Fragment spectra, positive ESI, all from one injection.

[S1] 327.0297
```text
109.0653	2
133.1017	2
158.9763	3
171.9841	100 C8H6Cl2+•
176.0267	2
203.0364	9
205.0526	27 C11H10ClN2+ (loss of C3H3ClO3)
212.0029	2
239.0134	23 C11H9Cl2N2+ (loss of C3H4O3)
240.0216	28 C14H7ClNO+ (loss of H6ClNO2)
240.0440	2
247.0642	2
286.0592	3
327.0292	37 C14H13Cl2N2O3+ precursor
```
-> C14H13Cl2N2O3+; most likely C14H12Cl2N2O3 as [M+H]+. No structure assigned. (p = 0.84). Elutes at 303 s.

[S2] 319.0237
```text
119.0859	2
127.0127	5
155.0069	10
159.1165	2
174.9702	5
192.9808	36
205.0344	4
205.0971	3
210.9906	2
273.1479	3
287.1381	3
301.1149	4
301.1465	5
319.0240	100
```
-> No confident match or formula. Elutes at 308 s.

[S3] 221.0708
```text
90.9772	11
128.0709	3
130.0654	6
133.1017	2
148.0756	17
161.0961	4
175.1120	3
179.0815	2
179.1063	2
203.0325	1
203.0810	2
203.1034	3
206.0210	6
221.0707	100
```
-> Low-mass fragments fit 128.0709 C6H10NO2+. Elutes at 312 s.

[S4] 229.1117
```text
89.0176	2
109.0654	2
109.1013	1
111.0447	1
116.0278	6 C3H6N3S+ (loss of C6H11NO)
157.0662	2
167.0162	2
172.0902	100 C7H14N3S+ (loss of C2H3NO)
183.1164	1
198.9881	8
211.0879	5
214.0109	2
229.1127	47 C9H17N4OS+ precursor
```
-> [M+H]+ of C9H16N4OS; best candidate, uncertain: Tebuthiuron, CNC(=O)N(C)c1nnc(C(C)(C)C)s1. This spectrum alone may not be enough to confirm it. (p = 0.64). Elutes at 358 s.
Chance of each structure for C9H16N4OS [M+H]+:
- Tebuthiuron, CNC(=O)N(C)c1nnc(C(C)(C)C)s1, p=0.64
- other, p=0.36

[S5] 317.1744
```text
93.0705	14 C7H9+
135.0807	14
145.1014	15
147.0803	16 C10H11O+ (loss of C9H14O3)
191.1068	18 C12H15O2+ (loss of C7H10O2)
211.1111	15
215.1437	14 C15H19O+ (loss of C4H6O3)
225.1276	13 C16H17O+ (loss of C3H8O3)
253.1591	15 C18H21O+ (loss of CH2O2 + H2O)
257.1537	19 C17H21O2+ (loss of C2H4O2)
271.1699	16 C18H23O2+ (loss of CH2O2)
299.1289	24
299.1648	61 C19H23O3+ (loss of H2O)
317.1747	100 C19H25O4+ precursor
```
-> C19H25O4+; most likely C19H24O4 as [M+H]+. No structure assigned. (p = 0.78). Elutes at 361 s.
Chance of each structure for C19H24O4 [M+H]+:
- C=C(C)C1CCC2=CC(CC(C)(O)Cc3ccc(o3)C1)OC2=O, p=0.06
- CC12CC(=O)C3C(CCC4=CC(=O)CCC43C)C1CC(O)C2=O, p=0.05
- other, p=0.89

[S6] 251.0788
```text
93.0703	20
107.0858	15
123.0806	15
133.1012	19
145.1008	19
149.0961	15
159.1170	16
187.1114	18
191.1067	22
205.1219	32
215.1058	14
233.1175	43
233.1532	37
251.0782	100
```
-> Low-mass fragments fit 93.0703 C7H9+. Elutes at 365 s.

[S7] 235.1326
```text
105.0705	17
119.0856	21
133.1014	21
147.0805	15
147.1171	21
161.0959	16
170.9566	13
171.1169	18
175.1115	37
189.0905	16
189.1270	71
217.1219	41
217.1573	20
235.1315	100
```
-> Precursor loses H2O to 217.1219, CH2O2 to 189.1270, C2H4O2 to 175.1115, CH2O2 + H2O to 171.1169. Low-mass fragments fit 171.1169 C13H15+, 147.1171 C11H15+, 119.0856 C9H11+, 105.0705 C8H9+. Elutes at 372 s.

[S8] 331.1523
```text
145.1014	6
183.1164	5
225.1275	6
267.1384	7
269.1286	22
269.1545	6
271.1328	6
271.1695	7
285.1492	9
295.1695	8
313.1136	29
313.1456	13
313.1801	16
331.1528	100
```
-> Precursor loses C2H4O2 to 271.1328, CH2O2 + H2O to 267.1384. Elutes at 381 s.

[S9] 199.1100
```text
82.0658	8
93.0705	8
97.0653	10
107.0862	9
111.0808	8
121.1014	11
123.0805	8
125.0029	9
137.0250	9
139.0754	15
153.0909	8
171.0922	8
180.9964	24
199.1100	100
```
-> Low-mass fragments fit 171.0922 C11H11N2+, 123.0805 C8H11O+, 121.1014 C9H13+, 111.0808 C7H11O+, 107.0862 C8H11+, 97.0653 C6H9O+, 93.0705 C7H9+, 82.0658 C5H8N+. Elutes at 391 s.

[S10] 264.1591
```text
105.0705	8 C8H9+ (loss of C7H13NO3)
109.0288	19 C6H5O2+ (loss of C9H17NO)
150.0910	9 C9H12NO+ (loss of C6H10O2)
192.1017	17 C11H14NO2+ (loss of C4H8O)
201.1266	4
204.1383	6 C13H18NO+ (loss of C2H4O2)
210.1120	7
222.1490	18 C13H20NO2+ (loss of C2H2O)
229.1219	5 C15H17O2+ (loss of H2O + NH3)
236.1648	9 C14H22NO2+ (loss of CO)
246.1480	9
247.0948	4
247.1327	36 C15H19O3+ (loss of NH3)
264.1588	100 C15H22NO3+ precursor
```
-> C15H22NO3+; most likely C15H21NO3 as [M+H]+. No structure assigned. (p = 0.76). Elutes at 394 s.

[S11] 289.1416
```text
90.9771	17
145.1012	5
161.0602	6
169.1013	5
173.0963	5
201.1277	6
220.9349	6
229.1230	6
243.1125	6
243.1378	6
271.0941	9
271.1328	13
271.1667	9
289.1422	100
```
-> Best ion formula, uncertain: C15H22NaO4+. This ion alone may not settle the call. Elutes at 394 s.

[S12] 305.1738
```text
123.0809	15 C8H11O+ (loss of C10H14O3)
145.1007	16
151.0752	23 C9H11O2+ (loss of C9H14O2)
177.0902	15
227.1429	15 C16H19O+ (loss of C2H6O3)
241.1584	18 C17H21O+ (loss of CH2O2 + H2O)
245.0919	15
245.1526	22
259.1339	17 C16H19O3+ (loss of C2H6O)
259.1691	25 C17H23O2+ (loss of CH2O2)
269.1539	19 C18H21O2+ (loss of 2 H2O)
287.1030	71
287.1641	51 C18H23O3+ (loss of H2O)
305.1740	100 C18H25O4+ precursor
```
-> The ion is C18H25O4+. (p = 1.00). Elutes at 396 s.

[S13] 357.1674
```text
90.9771	5
127.0508	10
160.9734	7
173.0960	4 C12H13O+ (loss of C7H13NaO4)
220.9349	5
251.1428	5 C18H19O+ (loss of CH7NaO4)
265.1594	4 C19H21O+ (loss of H5NaO4)
297.1491	4 C19H21O3+ (loss of H5NaO2)
311.1635	5 C18H24NaO3+ (loss of CH2O2)
315.0106	8
339.1231	5
339.1581	8 C19H24NaO4+ (loss of H2O)
339.1968	7
357.1674	100 C19H26NaO5+ precursor
```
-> Best ion formula, uncertain: C19H26NaO5+. (p = 0.81). Elutes at 400 s.

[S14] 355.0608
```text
81.0704	3 C6H9+
127.0504	33 C5H7N2O2+
145.1011	3
158.9762	27 C7H5Cl2+ (loss of C9H12N2O3)
167.0817	12 C8H11N2O2+ (loss of C8H6Cl2O)
172.9918	7 C8H7Cl2+ (loss of C8H10N2O3)
176.0387	9 C11H9Cl+•
200.9867	11 C9H7Cl2O+ (loss of C7H10N2O2)
292.1645	2
302.1815	3
313.0139	24 C13H11Cl2N2O3+ (loss of C3H6)
320.1571	3
337.1436	2
355.0608	100 C16H17Cl2N2O3+ precursor
```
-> C16H17Cl2N2O3+; most likely C16H16Cl2N2O3 as [M+H]+. No structure assigned. Likely class: Benzene and substituted derivatives. (p = 0.87). Elutes at 406 s.

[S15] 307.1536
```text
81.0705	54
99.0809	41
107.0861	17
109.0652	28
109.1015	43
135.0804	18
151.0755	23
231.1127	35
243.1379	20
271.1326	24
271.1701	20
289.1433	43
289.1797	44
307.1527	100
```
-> Precursor loses H2O to 289.1433, 2 H2O to 271.1326, CH2O2 + H2O to 243.1379. Low-mass fragments fit 109.1015 C8H13+, 109.0652 C7H9O+, 107.0861 C8H11+, 99.0809 C6H11O+, 81.0705 C6H9+. Elutes at 408 s.

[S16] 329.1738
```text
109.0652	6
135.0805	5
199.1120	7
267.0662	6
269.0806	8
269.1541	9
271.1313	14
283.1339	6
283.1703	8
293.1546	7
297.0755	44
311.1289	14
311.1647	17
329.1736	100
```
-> Precursor loses H2O to 311.1647, 2 H2O to 293.1546, CH2O2 to 283.1703, C2H4O2 to 269.1541. Low-mass fragments fit 109.0652 C7H9O+. Elutes at 412 s.

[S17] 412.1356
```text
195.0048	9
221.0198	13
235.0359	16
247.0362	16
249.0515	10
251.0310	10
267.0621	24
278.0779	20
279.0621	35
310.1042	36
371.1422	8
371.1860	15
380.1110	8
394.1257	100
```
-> Precursor loses H2O to 394.1257. Candidate ion formulas, none certain: C17H22N3O9+ (82% of fragment height). Elutes at 419 s.

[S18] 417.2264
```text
107.0858	19 C8H11+
121.1014	14 C9H13+
123.0806	13 C8H11O+
133.1011	16
135.0804	14
145.1013	20
161.0961	13 C11H13O+
173.1326	13 C13H17+
175.1119	14 C12H15O+
353.2097	13
381.2056	15
399.1766	19
399.2202	31
417.2267	100 C24H33O6+ precursor
```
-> The ion is C24H33O6+. (p = 0.99). Elutes at 447 s.

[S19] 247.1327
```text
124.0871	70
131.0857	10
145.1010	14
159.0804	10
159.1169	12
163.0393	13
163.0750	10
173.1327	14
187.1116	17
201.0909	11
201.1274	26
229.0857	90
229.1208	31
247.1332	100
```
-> The ion is C15H19O3+. Elutes at 456 s.

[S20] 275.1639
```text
133.1014	7
145.1016	7
161.0965	6 C11H13O+ (loss of C6H10O2)
173.0963	7 C12H13O+ (loss of C5H10O2)
183.1171	6 C14H15+ (loss of C3H8O3)
187.1124	8 C13H15O+ (loss of C4H8O2)
215.1057	12
215.1427	9 C15H19O+ (loss of C2H4O2)
229.1205	8
229.1593	10 C16H21O+ (loss of CH2O2)
257.0816	7
257.1159	13
257.1527	17
275.1642	100 C17H23O3+ precursor
```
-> The ion is C17H23O3+. (p = 0.99). Elutes at 457 s.

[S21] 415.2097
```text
95.0860	8 C7H11+
107.0860	9 C8H11+
109.0652	7 C7H9O+
109.1016	6 C8H13+
119.0859	7 C9H11+
123.0806	7 C8H11O+
157.1010	7 C12H13+
161.0964	8 C11H13O+
173.0961	7 C12H13O+
379.2271	10
397.1606	6
397.1979	13
397.2381	11
415.2133	100 C24H31O6+ precursor
```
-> Best ion formula, uncertain: C24H31O6+. A better scan would help confirm this. (p = 0.78). Elutes at 463 s.

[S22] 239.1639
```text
93.0703	13 C7H9+ (loss of C7H14O3)
95.0860	12 C7H11+ (loss of C7H12O3)
105.0338	53 C7H5O+ (loss of C7H18O2)
109.0650	28 C7H9O+ (loss of C7H14O2)
119.0857	12 C9H11+ (loss of C5H12O3)
121.0649	13 C8H9O+ (loss of C6H14O2)
137.0960	12 C9H13O+ (loss of C5H10O2)
147.0804	9
161.0960	9 C11H13O+ (loss of C3H10O2)
163.0752	43
175.1481	15 C13H19+ (loss of CH2O2 + H2O)
193.1586	10 C13H21O+ (loss of CH2O2)
221.1535	100 C14H21O2+ (loss of H2O)
239.1637	17 C14H23O3+ precursor
```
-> C14H23O3+; most likely C14H22O3 as [M+H]+. No structure assigned. A better scan would help confirm this. (p = 0.87). Elutes at 465 s.

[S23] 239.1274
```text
93.0703	12 C7H9+ (loss of C6H10O4)
95.0859	11 C7H11+ (loss of C6H8O4)
105.0338	46 C7H5O+ (loss of C6H14O3)
109.0651	27 C7H9O+ (loss of C6H10O3)
119.0857	12 C9H11+ (loss of C4H8O4)
121.0649	12 C8H9O+ (loss of C5H10O3)
137.0961	11 C9H13O+ (loss of C4H6O3)
147.0804	9 C10H11O+ (loss of C3H8O3)
161.0960	8 C11H13O+ (loss of C2H6O3)
163.0753	41 C10H11O2+ (loss of C3H8O2)
175.1481	13
193.1586	10
203.1428	8
221.1534	100
```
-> C13H19O4+; most likely C13H18O4 as [M+H]+. No structure assigned. (p = 0.93). Elutes at 465 s.

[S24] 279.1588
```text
105.0700	18 C8H9+ (loss of C8H14O4)
119.0858	19 C9H11+ (loss of C7H12O4)
145.1013	18
159.1169	20 C12H15+ (loss of C4H8O4)
173.1323	23 C13H17+ (loss of C3H6O4)
215.1432	28 C15H19O+ (loss of CH2O2 + H2O)
219.0570	35
219.1374	29
233.1534	80 C15H21O2+ (loss of CH2O2)
236.1307	35
237.1369	26
243.1378	25 C16H19O2+ (loss of 2 H2O)
261.1489	100 C16H21O3+ (loss of H2O)
279.1585	91 C16H23O4+ precursor
```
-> C16H23O4+; most likely C16H22O4 as [M+H]+. No structure assigned. (p = 0.87). Elutes at 473 s.

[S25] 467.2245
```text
81.0706	5 C6H9+
95.0860	4 C7H11+
99.0447	3 C5H7O2+
107.0861	3 C8H11+
119.0858	3 C9H11+
121.1018	3 C9H13+
135.1170	3 C10H15+
145.1015	3
159.1171	3 C12H15+
259.1678	3 C15H24NaO2+
347.1824	27
407.2041	34 C20H32NaO7+ (loss of C2H4O2)
426.1977	3
467.2263	100 C22H36NaO9+ precursor
```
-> C22H36NaO9+; most likely C22H36O9 as [M+Na]+. No structure assigned. (p = 0.87). Elutes at 477 s.

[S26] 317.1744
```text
95.0857	10 C7H11+
107.0858	10 C8H11+
121.1015	10 C9H13+ (loss of C10H12O4)
157.1006	10 C12H13+ (loss of C7H12O4)
253.1579	10
257.1277	29
257.1547	9 C17H21O2+ (loss of C2H4O2)
271.1693	20 C18H23O2+ (loss of CH2O2)
275.1641	9 C17H23O3+ (loss of C2H2O)
281.1535	9 C19H21O2+ (loss of 2 H2O)
299.1284	12
299.1645	28 C19H23O3+ (loss of H2O)
299.2010	19
317.1742	100 C19H25O4+ precursor
```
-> The ion is C19H25O4+. (p = 0.99). Elutes at 481 s.

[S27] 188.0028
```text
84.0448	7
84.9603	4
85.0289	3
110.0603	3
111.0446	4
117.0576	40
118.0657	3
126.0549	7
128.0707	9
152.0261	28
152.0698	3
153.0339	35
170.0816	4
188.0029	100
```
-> The ion is C8H8Cl2N+. Elutes at 532 s.

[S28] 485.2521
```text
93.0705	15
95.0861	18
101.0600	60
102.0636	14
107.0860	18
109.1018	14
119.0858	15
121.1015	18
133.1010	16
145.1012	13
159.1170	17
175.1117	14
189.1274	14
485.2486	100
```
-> Candidate ion formulas, none certain: C28H37O7+ (87% of fragment height); C20H41N2O9S+ (87% of fragment height). If C28H37O7+: main product ions: 189.1274 C13H17O+, 175.1117 C12H15O+, 159.1170 C12H15+, 121.1015 C9H13+, 119.0858 C9H11+, 109.1018 C8H13+, 107.0860 C8H11+, 101.0600 C5H9O2+, 95.0861 C7H11+, 93.0705 C7H9+. Elutes at 532 s.

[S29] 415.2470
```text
95.0860	15 C7H11+
107.0858	12 C8H11+
109.1017	15 C8H13+
119.0861	18 C9H11+
123.0805	10 C8H11O+
133.1017	14
145.1017	14
149.0966	11 C10H13O+
157.1013	12 C12H13+
159.1168	11 C12H15+
175.1123	11 C12H15O+
397.1957	20
397.2417	24
415.2479	100 C25H35O5+ precursor
```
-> The ion is C25H35O5+. (p = 0.91). Elutes at 535 s.

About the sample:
Source given for the study: environmental samples
MS platform: Q Exactive
Study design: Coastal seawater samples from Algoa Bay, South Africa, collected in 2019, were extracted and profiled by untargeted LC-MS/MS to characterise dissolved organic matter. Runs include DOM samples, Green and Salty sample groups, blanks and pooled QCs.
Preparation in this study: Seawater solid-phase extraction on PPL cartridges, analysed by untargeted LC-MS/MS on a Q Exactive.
Extract: PPL solid-phase extraction
Material: coastal sea water DOM
Title: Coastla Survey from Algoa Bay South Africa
